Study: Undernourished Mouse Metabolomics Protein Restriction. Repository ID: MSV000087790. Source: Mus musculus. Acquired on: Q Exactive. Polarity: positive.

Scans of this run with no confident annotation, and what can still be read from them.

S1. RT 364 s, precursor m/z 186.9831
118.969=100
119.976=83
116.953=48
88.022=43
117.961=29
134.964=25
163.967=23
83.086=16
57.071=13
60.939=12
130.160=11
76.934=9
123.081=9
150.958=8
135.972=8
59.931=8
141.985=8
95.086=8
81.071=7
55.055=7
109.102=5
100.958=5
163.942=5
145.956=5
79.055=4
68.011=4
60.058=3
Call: Likely inorganic or metal-containing ion. Estimated probability 0.80.

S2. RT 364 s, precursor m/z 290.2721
290.272=100 "C16H36NO3+ precursor"
242.250=38 "C15H32NO+ (loss of CH4O2)"
88.077=33 "C4H10NO+"
74.061=11 "C3H8NO+"
56.050=10 "C3H6N+"
57.071=9 "C4H9+"
58.066=6 "C3H8N+"
118.087=6 "C5H12NO2+"
122.082=5 "C4H12NO3+"
71.086=4 "C5H11+"
60.045=2 "C2H6NO+"
272.260=2 "C16H34NO2+ (loss of H2O)"
85.102=2 "C6H13+"
86.061=1
104.071=1
Call: Ion C16H36NO3+, likely [M+H]+ of C16H35NO3; structure open. This scan alone may not settle the call. Estimated probability 0.84.
Possible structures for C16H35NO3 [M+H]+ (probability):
  N,N-bis(2-hydroxyethyl)dodecan-1-amine oxide, CCCCCCCCCCCC[N+]([O-])(CCO)CCO (44%)
  something else (56%)

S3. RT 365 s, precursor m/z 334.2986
334.299=100 "C18H40NO4+ precursor"
88.077=27 "C4H10NO+"
242.250=26 "C15H32NO+ (loss of C3H8O3)"
97.066=13 "C6H9O+"
286.276=10 "C17H36NO2+ (loss of CH4O2)"
132.103=8 "C6H14NO2+"
56.051=7 "C3H6N+"
57.071=7 "C4H9+"
59.050=6 "C3H7O+"
95.087=6 "C7H11+"
194.912=6
86.061=6 "C4H8NO+"
246.926=5
69.071=5 "C5H9+"
282.843=5
137.120=5
239.156=5
Call: Tentative composition C18H40NO4+. This scan alone may not settle the call. Estimated probability 0.78.

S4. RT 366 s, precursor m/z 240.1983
95.086=100 "C7H11+"
81.071=53 "C6H9+"
67.055=41 "C5H7+"
223.171=34 "C14H23O2+ (loss of NH3)"
121.102=26 "C9H13+"
93.071=22 "C7H9+"
79.055=22 "C6H7+"
109.102=22 "C8H13+"
240.198=20 "C14H26NO2+ precursor"
55.055=19 "C4H7+"
187.150=16 "C14H19+ (loss of 2 H2O + NH3)"
107.087=16 "C8H11+"
69.071=14 "C5H9+"
57.034=13 "C3H5O+"
83.086=13 "C6H11+"
135.118=12 "C10H15+"
177.165=8 "C13H21+ (loss of CH5NO2)"
97.102=7 "C7H13+"
119.087=5 "C9H11+"
91.055=5 "C7H7+"
131.087=5 "C10H11+"
145.102=5 "C11H13+ (loss of C3H13NO2)"
123.082=4 "C8H11O+"
83.050=4
205.160=4
105.071=4
55.019=4
85.066=3
Call: The ion is C14H26NO2+. This scan alone may not settle the call. Estimated probability 0.97.

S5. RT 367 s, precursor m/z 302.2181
165.165=100 "C12H21+"
81.071=91 "C6H9+"
95.087=83 "C7H11+"
189.166=59
109.102=58 "C8H13+"
67.055=52 "C5H7+"
207.176=49 "C14H23O+ (loss of C2H9NOS)"
285.192=34 "C16H29O2S+ (loss of NH3)"
69.071=32 "C5H9+"
133.103=26 "C10H13+"
55.055=24 "C4H7+"
83.086=23 "C6H11+"
123.118=20 "C9H15+"
97.102=19 "C7H13+"
119.087=17 "C9H11+"
107.087=17 "C8H11+"
93.071=16 "C7H9+"
91.055=16 "C7H7+"
79.055=15 "C6H7+"
121.102=11 "C9H13+"
137.097=10 "C9H13O+"
302.218=10 "C16H32NO2S+ precursor"
163.149=9 "C12H19+"
105.071=8 "C8H9+"
85.065=8 "C5H9O+"
161.134=8 "C12H17+"
225.187=7 "C14H25O2+ (loss of C2H7NS)"
71.050=7 "C4H7O+"
Call: Tentative composition C16H32NO2S+. Estimated probability 0.81.

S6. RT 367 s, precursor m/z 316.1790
111.045=100 "C6H7O2+"
97.066=31 "C6H9O+"
191.108=31 "C12H15O2+"
109.066=29 "C7H9O+"
81.071=28 "C6H9+"
125.061=21 "C7H9O2+"
123.082=20 "C8H11O+"
79.055=14 "C6H7+"
299.153=13 "C15H23O6+ (loss of NH3)"
85.029=11 "C4H5O2+"
93.071=10 "C7H9+"
137.098=9 "C9H13O+"
109.102=8 "C8H13+"
67.055=7 "C5H7+"
182.096=6 "C13H12N+"
54.943=6
123.118=6 "C9H15+"
Call: Ion C15H26NO6+, likely [M+NH4]+ of C15H22O6; structure open. This scan alone may not settle the call. Estimated probability 0.76.

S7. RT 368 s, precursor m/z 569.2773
88.040=100 "C3H6NO2+"
569.276=23 "C28H45N2O6S2+ precursor"
480.228=17 "C25H38NO4S2+ (loss of C3H7NO2)"
91.055=14 "C7H7+"
79.055=14 "C6H7+"
105.071=10 "C8H9+"
67.055=10 "C5H7+"
117.071=9 "C9H9+"
93.071=9 "C7H9+"
131.087=8 "C10H11+"
70.029=8 "C3H4NO+"
119.087=7 "C9H11+"
81.071=7 "C6H9+"
129.071=6 "C10H9+"
95.086=5 "C7H11+"
391.179=5 "C22H31O2S2+"
120.013=5 "C3H6NO2S+"
145.103=5 "C11H13+"
143.087=5 "C11H11+"
85.011=4 "C4H5S+"
107.087=4 "C8H11+"
133.102=4
157.103=3
74.007=3
122.028=3
359.207=3
159.118=3
102.968=3
Call: Ion C28H45N2O6S2+, likely [M+H]+ of C28H44N2O6S2; structure open. Estimated probability 0.78.

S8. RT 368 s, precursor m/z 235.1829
86.097=100 "C5H12N+"
235.185=22
217.161=17
58.066=3
Call: Ion C14H23N2O+, likely [M+H]+ of C14H22N2O; structure open. This scan alone may not settle the call. Estimated probability 0.82.

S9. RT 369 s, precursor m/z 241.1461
227.130=100 "C12H19O4+ (loss of CH2)"
135.119=42 "C10H15+"
95.086=41 "C7H11+"
163.114=39 "C11H15O+ (loss of C2H6O3)"
93.071=31 "C7H9+"
81.071=23 "C6H9+"
107.087=23 "C8H11+"
67.055=19 "C5H7+"
145.103=13 "C11H13+ (loss of C2H8O4)"
79.055=13 "C6H7+"
83.086=13 "C6H11+"
224.175=12
55.055=11 "C4H7+"
121.102=10 "C9H13+"
96.090=10
181.124=10 "C11H17O2+ (loss of C2H4O2)"
69.071=9 "C5H9+"
200.240=9
105.072=8 "C8H9+"
223.135=7 "C13H19O3+ (loss of H2O)"
148.979=7
57.035=6 "C3H5O+"
79.880=6
53.009=5
Call: Ion C13H21O4+, likely [M+H]+ of C13H20O4; structure open. This scan alone may not settle the call. Estimated probability 0.83.

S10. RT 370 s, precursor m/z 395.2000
395.199=100 "C20H31N2O4S+ precursor"
289.157=91
229.136=53
107.050=45 "C7H7O+"
288.150=9
273.124=9 "C15H17N2O3+"
271.148=9
79.055=8 "C6H7+"
212.109=8
152.072=7 "C8H10NO2+"
271.122=7
335.178=6 "C18H27N2O2S+ (loss of C2H4O2)"
226.125=5
272.130=5
259.110=5
336.182=5
322.166=5
198.093=5
243.149=5 "C15H19N2O+"
201.141=4
214.110=4
148.077=3
261.163=3
301.161=3
67.055=3
298.931=3
224.800=3
134.034=3
Call: Tentative composition C20H31N2O4S+. Estimated probability 0.73.

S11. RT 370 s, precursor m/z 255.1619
195.140=100 "C12H19O2+ (loss of C2H4O2)"
109.102=27 "C8H13+"
57.071=19 "C4H9+"
255.161=19 "C14H23O4+ precursor"
139.077=16 "C8H11O2+"
149.134=15 "C11H17+"
95.086=12 "C7H11+"
237.151=11 "C14H21O3+ (loss of H2O)"
151.150=10 "C11H19+"
111.081=9 "C7H11O+"
135.082=8 "C9H11O+"
167.144=8 "C11H19O+ (loss of C3H4O3)"
137.098=8 "C9H13O+"
125.097=6 "C8H13O+"
191.145=6 "C13H19O+ (loss of CH2O2 + H2O)"
107.087=6 "C8H11+"
135.119=5 "C10H15+"
193.162=5
123.082=4
93.071=4
115.149=3
121.102=3
81.071=3
139.086=3
67.055=3
239.065=3
94.898=3
100.877=3
Call: Ion C14H23O4+, likely [M+H]+ of C14H22O4; structure open. Estimated probability 0.89.

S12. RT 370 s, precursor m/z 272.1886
195.140=100 "C12H19O2+ (loss of C2H7NO2)"
255.162=90 "C14H23O4+ (loss of NH3)"
109.102=20 "C8H13+"
57.071=18 "C4H9+"
139.077=12 "C8H11O2+"
149.134=11 "C11H17+"
151.150=10 "C11H19+"
167.145=9 "C11H19O+"
95.086=9 "C7H11+"
254.214=9
137.098=8 "C9H13O+"
111.082=6 "C7H11O+"
135.082=5 "C9H11O+"
83.086=5 "C6H11+"
191.145=5 "C13H19O+ (loss of CH7NO3)"
107.087=5 "C8H11+"
123.118=3
119.087=3
125.098=3
69.071=3
81.071=3
121.102=3
59.050=3
193.159=3
93.071=3
67.055=3
153.092=3
151.113=3
Call: Tentative composition C14H26NO4+. Another ion of the same compound would help confirm this. Estimated probability 0.76.

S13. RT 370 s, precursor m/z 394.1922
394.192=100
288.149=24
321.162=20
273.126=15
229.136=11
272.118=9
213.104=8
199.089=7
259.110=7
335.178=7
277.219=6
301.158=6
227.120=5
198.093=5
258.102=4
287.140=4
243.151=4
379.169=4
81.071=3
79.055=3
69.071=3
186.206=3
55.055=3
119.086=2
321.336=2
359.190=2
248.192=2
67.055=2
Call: Likely metal adduct ion. Estimated probability 0.58.

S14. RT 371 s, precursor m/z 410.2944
410.293=100 "C23H40NO5+ precursor"
67.055=31 "C5H7+"
109.102=23 "C8H13+"
91.055=13 "C7H7+"
81.071=13 "C6H9+"
95.087=12 "C7H11+"
119.087=11 "C9H11+"
93.071=11 "C7H9+"
85.029=10 "C4H5O2+"
60.082=10 "C3H10N+"
133.103=9 "C10H13+"
79.055=7 "C6H7+"
55.055=7 "C4H7+"
97.065=7 "C6H9O+"
99.081=6 "C6H11O+"
105.071=6 "C8H9+"
69.071=5 "C5H9+"
83.086=5 "C6H11+"
252.262=5
143.953=4
138.874=4
Call: Ion C23H40NO5+, likely [M+H]+ of C23H39NO5; structure open. This scan alone may not settle the call. Estimated probability 0.73.

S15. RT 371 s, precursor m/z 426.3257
373.277=100 "C24H37O3+ (loss of 2 H2O + NH3)"
355.266=58 "C24H35O2+ (loss of H9NO3)"
107.087=17 "C8H11+"
147.118=14 "C11H15+"
119.087=14 "C9H11+"
133.103=12 "C10H13+"
105.071=12 "C8H9+"
159.118=10 "C12H15+"
145.102=10 "C11H13+"
161.134=10 "C12H17+"
93.071=9 "C7H9+"
213.165=9 "C16H21+"
95.086=8 "C7H11+"
247.171=7
121.103=7 "C9H13+"
199.150=7 "C15H19+"
211.149=7 "C16H19+"
109.102=6 "C8H13+"
81.071=6 "C6H9+"
91.055=6 "C7H7+"
131.087=6 "C10H11+"
261.188=5
171.118=5 "C13H15+"
185.134=5 "C14H17+"
79.055=5 "C6H7+"
231.177=5 "C16H23O+"
157.103=4 "C12H13+"
187.150=4 "C14H19+"
Call: The ion is C24H44NO5+. This scan alone may not settle the call. Estimated probability 0.98.
